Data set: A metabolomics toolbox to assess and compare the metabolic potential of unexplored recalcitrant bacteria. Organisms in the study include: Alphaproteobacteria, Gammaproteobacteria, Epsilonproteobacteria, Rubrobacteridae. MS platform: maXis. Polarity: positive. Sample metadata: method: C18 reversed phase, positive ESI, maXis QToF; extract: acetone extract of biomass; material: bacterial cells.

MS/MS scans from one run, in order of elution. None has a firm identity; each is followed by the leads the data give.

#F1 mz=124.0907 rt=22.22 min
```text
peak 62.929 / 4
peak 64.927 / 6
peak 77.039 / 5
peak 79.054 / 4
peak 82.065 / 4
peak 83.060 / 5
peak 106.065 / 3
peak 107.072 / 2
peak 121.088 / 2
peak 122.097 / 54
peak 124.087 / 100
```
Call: Formula: undetermined. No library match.

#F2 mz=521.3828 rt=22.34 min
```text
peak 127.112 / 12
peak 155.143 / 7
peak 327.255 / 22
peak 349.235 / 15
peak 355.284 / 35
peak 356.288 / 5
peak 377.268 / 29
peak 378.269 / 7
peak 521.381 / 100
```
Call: Ion formula probably C29H54NaO6+.
Annotated peaks: 127.112 C8H15O+ | 155.143 C10H19O+ | 327.255 C19H35O4+ loss of C10H19NaO2 | 349.235 C19H34NaO4+ loss of C10H20O2 | 377.268 C21H38NaO4+ loss of C8H16O2 | 521.381 C29H54NaO6+ (precursor)

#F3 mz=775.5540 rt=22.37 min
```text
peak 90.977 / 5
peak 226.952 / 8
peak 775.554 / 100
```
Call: Ion formula probably C40H80NaO12+. This ion alone may not settle the call.
